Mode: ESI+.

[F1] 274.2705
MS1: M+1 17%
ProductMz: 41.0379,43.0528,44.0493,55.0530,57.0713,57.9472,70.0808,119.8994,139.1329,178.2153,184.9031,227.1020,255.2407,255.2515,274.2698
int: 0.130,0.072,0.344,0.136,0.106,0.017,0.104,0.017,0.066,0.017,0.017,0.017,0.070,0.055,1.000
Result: Ion formula C16H36NO2+; adduct and structure open. This scan alone may not settle the call. RT = 20.5 min CE 20.
Structure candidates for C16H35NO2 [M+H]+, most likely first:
Lauryldiethanolamine, CCCCCCCCCCCCN(CCO)CCO 26%
14-(2-hydroxyethylamino)tetradecan-1-ol, OCCCCCCCCCCCCCCNCCO 6%
not listed 68%

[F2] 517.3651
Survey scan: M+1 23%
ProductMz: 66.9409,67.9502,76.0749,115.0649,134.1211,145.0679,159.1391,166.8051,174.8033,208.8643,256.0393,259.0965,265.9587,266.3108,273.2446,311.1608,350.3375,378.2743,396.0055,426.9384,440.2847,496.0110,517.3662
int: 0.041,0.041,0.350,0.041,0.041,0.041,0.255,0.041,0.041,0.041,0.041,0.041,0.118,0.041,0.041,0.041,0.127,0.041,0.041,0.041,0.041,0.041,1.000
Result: Fragments with one fitting formula: 159.1391 C9H19O2+, 76.0749 C3H10NO+. Formula: undetermined. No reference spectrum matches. RT = 20.5 min CE 20.

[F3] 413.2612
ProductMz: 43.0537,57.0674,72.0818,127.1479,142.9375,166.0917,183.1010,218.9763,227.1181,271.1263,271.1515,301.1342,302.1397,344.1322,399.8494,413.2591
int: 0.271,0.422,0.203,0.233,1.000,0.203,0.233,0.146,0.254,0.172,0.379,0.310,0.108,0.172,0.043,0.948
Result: Fragments with one fitting formula: 127.1479 C9H19+, 72.0818 C4H10N+, 43.0537 C3H7+. Formula: undetermined. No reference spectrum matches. The spectrum may be mixed. RT = 20.7 min CE 20.

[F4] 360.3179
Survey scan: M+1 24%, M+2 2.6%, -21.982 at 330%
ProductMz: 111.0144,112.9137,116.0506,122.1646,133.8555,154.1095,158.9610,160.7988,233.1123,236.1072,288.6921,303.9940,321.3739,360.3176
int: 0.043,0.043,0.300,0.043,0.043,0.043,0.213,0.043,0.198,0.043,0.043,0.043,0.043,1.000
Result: Ion formula C22H43NNaO+; adduct and structure open. Another ion of the same compound would help confirm this. RT = 20.7 min CE 20.

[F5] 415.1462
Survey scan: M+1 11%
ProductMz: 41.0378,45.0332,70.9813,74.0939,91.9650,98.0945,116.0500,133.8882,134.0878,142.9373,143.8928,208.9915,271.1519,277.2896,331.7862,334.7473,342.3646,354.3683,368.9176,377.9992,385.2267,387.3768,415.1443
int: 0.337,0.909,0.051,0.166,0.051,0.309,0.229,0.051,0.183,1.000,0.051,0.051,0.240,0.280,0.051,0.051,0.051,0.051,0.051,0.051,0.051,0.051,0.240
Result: Fragments with one fitting formula: 98.0945 C6H12N+, 45.0332 C2H5O+, 41.0378 C3H5+. Formula: undetermined. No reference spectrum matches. RT = 20.6 min CE 20.

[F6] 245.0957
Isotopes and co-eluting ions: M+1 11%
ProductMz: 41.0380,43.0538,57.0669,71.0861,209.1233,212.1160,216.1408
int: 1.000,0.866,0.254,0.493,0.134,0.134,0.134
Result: Fragments with one fitting formula: 71.0861 C5H11+, 43.0538 C3H7+, 41.0380 C3H5+. Ranked ion formulas (unconfirmed): C18H13O+ (score 0.58, explains 62%); C15H17OS+ (score 0.38, explains 71%). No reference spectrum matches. RT = 20.8 min CE 20.

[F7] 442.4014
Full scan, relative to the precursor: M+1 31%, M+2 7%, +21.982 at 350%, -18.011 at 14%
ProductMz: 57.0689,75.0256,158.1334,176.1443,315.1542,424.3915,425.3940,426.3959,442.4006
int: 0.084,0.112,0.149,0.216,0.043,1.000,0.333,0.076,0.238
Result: Losses from the precursor: H2O to 424.3915. Fragments with one fitting formula: 57.0689 C4H9+. Formula: undetermined. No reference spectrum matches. RT = 20.8 min CE 20.

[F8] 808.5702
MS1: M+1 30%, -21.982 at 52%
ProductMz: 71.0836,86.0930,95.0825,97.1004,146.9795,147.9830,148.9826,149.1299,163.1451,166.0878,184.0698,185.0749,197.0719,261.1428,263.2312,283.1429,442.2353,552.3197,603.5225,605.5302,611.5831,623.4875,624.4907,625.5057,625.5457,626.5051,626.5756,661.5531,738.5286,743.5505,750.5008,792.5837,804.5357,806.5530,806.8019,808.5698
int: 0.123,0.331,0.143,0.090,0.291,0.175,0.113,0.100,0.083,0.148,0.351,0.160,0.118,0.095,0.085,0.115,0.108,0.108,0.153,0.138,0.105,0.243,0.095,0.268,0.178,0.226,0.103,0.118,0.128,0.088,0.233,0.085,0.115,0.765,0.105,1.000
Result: Best ion formula, uncertain: C44H84NNaO8P+. Another ion of the same compound would help confirm this. RT = 20.5 min CE 20.

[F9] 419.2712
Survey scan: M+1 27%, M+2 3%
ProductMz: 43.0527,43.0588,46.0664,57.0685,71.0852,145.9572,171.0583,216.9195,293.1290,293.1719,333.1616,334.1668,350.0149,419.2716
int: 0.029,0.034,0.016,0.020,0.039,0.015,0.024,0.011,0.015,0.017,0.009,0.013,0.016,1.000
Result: Fragments with one fitting formula: 71.0852 C5H11+, 57.0685 C4H9+, 43.0527 C3H7+. Formula: undetermined. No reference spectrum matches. RT = 20.6 min CE 20.

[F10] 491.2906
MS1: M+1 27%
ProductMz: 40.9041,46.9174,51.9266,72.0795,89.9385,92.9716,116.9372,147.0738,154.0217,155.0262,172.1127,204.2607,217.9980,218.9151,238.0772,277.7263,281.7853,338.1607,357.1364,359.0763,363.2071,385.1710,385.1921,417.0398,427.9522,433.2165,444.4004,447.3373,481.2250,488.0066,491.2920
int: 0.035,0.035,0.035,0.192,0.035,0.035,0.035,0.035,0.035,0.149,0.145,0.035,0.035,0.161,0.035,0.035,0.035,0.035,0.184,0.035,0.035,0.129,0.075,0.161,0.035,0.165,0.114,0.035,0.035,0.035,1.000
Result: Fragments with one fitting formula: 147.0738 C5H11N2O3+, 72.0795 C4H10N+. Formula: undetermined. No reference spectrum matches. RT = 20.6 min CE 20.

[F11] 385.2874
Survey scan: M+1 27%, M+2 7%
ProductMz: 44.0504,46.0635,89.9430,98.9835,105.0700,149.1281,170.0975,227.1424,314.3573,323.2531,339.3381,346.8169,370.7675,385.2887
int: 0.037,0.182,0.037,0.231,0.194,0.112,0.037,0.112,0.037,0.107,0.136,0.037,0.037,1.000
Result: Fragments with one fitting formula: 46.0635 C2H8N+, 44.0504 C2H6N+. Formula: undetermined. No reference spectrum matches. RT = 20.7 min CE 20.

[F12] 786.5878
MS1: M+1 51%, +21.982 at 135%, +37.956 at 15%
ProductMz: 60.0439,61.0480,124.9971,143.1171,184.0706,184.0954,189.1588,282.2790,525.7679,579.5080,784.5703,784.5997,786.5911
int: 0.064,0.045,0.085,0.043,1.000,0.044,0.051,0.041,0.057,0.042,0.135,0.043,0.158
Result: Best ion formula, uncertain: C44H85NO8P+. RT = 20.5 min CE 20.

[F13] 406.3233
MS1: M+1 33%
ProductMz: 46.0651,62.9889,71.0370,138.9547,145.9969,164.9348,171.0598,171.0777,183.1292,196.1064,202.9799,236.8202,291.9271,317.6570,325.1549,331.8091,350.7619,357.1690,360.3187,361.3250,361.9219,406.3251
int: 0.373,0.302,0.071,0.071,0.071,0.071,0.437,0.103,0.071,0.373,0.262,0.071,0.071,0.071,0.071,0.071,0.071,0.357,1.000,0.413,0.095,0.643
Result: Losses from the precursor: CH2O2 to 360.3187. Fragments with one fitting formula: 46.0651 C2H8N+. Formula: undetermined. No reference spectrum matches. RT = 20.7 min CE 20.

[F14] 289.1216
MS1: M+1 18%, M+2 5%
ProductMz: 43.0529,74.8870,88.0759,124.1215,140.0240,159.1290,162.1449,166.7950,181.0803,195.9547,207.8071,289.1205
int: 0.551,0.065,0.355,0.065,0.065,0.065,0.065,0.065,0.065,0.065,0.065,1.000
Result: Fragments with one fitting formula: 88.0759 C4H10NO+, 43.0529 C3H7+. Formula: undetermined. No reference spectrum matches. RT = 20.5 min CE 20.

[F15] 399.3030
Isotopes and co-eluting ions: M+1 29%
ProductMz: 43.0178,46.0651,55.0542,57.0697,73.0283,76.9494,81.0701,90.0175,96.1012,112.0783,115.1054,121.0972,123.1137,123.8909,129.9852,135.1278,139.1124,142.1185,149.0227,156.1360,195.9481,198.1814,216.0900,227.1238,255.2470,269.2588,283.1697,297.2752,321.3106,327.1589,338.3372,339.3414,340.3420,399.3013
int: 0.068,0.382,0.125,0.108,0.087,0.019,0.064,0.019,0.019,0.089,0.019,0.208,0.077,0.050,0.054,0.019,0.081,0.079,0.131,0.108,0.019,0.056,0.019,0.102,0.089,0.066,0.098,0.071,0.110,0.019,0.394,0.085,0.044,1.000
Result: Fragments with one fitting formula: 57.0697 C4H9+, 55.0542 C4H7+, 46.0651 C2H8N+. Formula: undetermined. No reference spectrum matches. RT = 20.8 min CE 20.

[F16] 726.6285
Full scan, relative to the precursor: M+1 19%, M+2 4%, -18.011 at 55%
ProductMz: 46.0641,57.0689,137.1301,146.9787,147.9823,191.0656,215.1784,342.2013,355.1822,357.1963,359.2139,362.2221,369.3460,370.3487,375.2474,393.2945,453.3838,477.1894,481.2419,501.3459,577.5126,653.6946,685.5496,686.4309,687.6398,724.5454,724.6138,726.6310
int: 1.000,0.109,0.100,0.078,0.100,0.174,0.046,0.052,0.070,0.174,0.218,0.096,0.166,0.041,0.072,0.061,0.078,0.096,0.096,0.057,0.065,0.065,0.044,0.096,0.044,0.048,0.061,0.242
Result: Fragments with one fitting formula: 57.0689 C4H9+, 46.0641 C2H8N+. Formula: undetermined. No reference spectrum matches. RT = 20.5 min CE 20.

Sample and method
Organism or sample type: Homo sapiens
Acquired on: Bruker TIMS tof MS
Preparation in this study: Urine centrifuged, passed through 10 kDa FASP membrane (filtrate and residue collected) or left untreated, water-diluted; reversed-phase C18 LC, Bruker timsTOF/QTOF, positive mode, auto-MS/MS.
Material: urine
Extract: FASP filtrate
This injection: factor: Metabolite peak Area; sample source: Urine; chromatography: Reversed phase; Bruker Intensity Solo 1.8 C18-2 (2.1 × 100 mm 1.8 μm 90 Å)
Dataset: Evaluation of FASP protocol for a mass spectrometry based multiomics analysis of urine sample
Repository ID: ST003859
